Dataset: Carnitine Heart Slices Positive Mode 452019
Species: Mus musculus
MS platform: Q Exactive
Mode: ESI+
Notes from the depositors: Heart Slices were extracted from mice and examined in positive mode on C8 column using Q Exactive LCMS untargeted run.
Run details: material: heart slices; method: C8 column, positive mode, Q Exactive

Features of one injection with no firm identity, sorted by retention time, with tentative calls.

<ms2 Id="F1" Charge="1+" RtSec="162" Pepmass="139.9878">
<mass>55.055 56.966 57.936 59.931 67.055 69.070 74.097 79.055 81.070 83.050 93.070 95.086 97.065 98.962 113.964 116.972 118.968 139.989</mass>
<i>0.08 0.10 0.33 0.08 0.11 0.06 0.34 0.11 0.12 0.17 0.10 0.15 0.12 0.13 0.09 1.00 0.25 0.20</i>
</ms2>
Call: Reads as inorganic or metal-containing ion.

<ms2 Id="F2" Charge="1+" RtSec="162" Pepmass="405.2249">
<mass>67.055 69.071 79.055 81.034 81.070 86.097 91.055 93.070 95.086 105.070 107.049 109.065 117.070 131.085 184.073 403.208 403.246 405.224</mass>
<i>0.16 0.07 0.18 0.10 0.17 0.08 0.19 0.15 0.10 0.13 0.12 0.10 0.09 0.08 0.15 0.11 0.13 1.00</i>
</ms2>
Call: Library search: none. Formula: undetermined. Low-mass fragments fit 131.085 C10H11+, 117.070 C9H9+, 109.065 C7H9O+, 105.070 C8H9+, 95.086 C7H11+, 93.070 C7H9+, 91.055 C7H7+, 86.097 C5H12N+, 81.070 C6H9+, 81.034 C5H5O+, 79.055 C6H7+, 69.071 C5H9+, 67.055 C5H7+. Often a marker: 91.055 (benzyl or tropylium); isomers are possible.

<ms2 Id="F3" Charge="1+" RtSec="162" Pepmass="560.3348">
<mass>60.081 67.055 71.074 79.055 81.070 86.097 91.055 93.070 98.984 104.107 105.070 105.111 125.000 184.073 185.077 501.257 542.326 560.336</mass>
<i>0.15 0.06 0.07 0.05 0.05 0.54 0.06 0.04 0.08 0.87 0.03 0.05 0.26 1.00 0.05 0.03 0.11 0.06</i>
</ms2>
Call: C28H51NO8P+; most likely C28H50NO8P as [M+H]+. No structure assigned. Likely class: Glycerophospholipids.
Peak formulas, by exact mass: 60.081 C3H10N+; 67.055 C5H7+; 79.055 C6H7+; 81.070 C6H9+; 86.097 C5H12N+; 91.055 C7H7+; 93.070 C7H9+; 98.984 H4O4P+; 104.107 C5H14NO+; 125.000 C2H6O4P+; 184.073 C5H15NO4P+; 542.326 C28H49NO7P+ loss of H2O; 560.336 C28H51NO8P+ precursor

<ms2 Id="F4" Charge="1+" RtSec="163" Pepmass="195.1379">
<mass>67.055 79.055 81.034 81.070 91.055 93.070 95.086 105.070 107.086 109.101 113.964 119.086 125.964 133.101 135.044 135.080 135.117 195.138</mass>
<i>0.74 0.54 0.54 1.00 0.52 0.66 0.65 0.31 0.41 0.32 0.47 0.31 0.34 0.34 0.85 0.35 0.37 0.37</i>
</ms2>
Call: C12H19O2+; most likely C12H18O2 as [M+H]+. No structure assigned.
Peak formulas, by exact mass: 67.055 C5H7+ loss of C7H12O2; 79.055 C6H7+ loss of C6H12O2; 81.034 C5H5O+ loss of C7H14O; 81.070 C6H9+ loss of C6H10O2; 91.055 C7H7+ loss of C5H12O2; 93.070 C7H9+ loss of C5H10O2; 95.086 C7H11+ loss of C5H8O2; 105.070 C8H9+ loss of C4H10O2; 107.086 C8H11+ loss of C4H8O2; 109.101 C8H13+ loss of C4H6O2; 119.086 C9H11+ loss of C3H8O2; 133.101 C10H13+ loss of C2H6O2; 135.080 C9H11O+ loss of C3H8O; 135.117 C10H15+ loss of C2H4O2; 195.138 C12H19O2+ precursor

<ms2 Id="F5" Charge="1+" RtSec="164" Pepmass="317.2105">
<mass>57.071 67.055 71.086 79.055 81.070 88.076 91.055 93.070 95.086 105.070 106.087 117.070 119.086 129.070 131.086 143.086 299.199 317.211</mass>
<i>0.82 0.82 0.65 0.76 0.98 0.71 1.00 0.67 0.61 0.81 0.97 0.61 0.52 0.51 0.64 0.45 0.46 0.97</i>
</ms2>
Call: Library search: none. Formula: undetermined. Low-mass fragments fit 143.086 C11H11+, 131.086 C10H11+, 129.070 C10H9+, 119.086 C9H11+, 117.070 C9H9+, 106.087 C4H12NO2+, 105.070 C8H9+, 95.086 C7H11+, 93.070 C7H9+, 91.055 C7H7+, 88.076 C4H10NO+, 81.070 C6H9+, 79.055 C6H7+, 71.086 C5H11+, 67.055 C5H7+, 57.071 C4H9+. Often a marker: 91.055 (benzyl or tropylium); isomers are possible.

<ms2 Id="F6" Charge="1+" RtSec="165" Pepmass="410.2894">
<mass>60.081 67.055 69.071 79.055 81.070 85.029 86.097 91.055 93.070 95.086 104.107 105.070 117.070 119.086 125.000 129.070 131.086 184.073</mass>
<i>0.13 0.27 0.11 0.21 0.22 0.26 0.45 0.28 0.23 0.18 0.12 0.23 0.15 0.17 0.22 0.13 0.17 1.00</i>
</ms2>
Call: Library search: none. Formula: undetermined. Low-mass fragments fit 131.086 C10H11+, 129.070 C10H9+, 119.086 C9H11+, 117.070 C9H9+, 105.070 C8H9+, 104.107 C5H14NO+, 95.086 C7H11+, 93.070 C7H9+, 91.055 C7H7+, 86.097 C5H12N+, 85.029 C4H5O2+, 81.070 C6H9+, 79.055 C6H7+, 69.071 C5H9+, 67.055 C5H7+, 60.081 C3H10N+. Often a marker: 91.055 (benzyl or tropylium), 85.029 (the acylcarnitine marker); isomers are possible.

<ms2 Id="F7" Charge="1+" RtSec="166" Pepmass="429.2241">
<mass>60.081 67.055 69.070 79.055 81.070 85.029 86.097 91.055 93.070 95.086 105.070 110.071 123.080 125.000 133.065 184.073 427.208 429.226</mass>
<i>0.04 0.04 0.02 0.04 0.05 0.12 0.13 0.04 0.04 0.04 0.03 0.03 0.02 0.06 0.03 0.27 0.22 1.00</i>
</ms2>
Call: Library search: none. Tentative formulas, best first: C21H29N6O4+ (score 0.40, explains 95%); C20H33N2O8+ (score 0.11, explains 91%). Low-mass fragments fit 110.071 C5H8N3+, 105.070 C8H9+, 95.086 C7H11+, 93.070 C7H9+, 91.055 C7H7+, 86.097 C5H12N+, 85.029 C4H5O2+, 81.070 C6H9+, 79.055 C6H7+, 69.070 C5H9+, 67.055 C5H7+, 60.081 C3H10N+. Often a marker: 85.029 (the acylcarnitine marker); isomers are possible.

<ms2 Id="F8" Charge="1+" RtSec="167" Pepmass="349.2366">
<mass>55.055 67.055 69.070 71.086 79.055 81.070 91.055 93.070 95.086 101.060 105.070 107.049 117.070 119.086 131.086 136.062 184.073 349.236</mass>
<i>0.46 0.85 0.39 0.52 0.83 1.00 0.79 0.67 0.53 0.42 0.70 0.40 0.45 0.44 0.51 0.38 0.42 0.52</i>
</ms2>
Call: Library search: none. Formula: undetermined. Low-mass fragments fit 131.086 C10H11+, 119.086 C9H11+, 117.070 C9H9+, 105.070 C8H9+, 101.060 C5H9O2+, 95.086 C7H11+, 93.070 C7H9+, 91.055 C7H7+, 81.070 C6H9+, 79.055 C6H7+, 71.086 C5H11+, 69.070 C5H9+, 67.055 C5H7+, 55.055 C4H7+. Often a marker: 91.055 (benzyl or tropylium); isomers are possible.
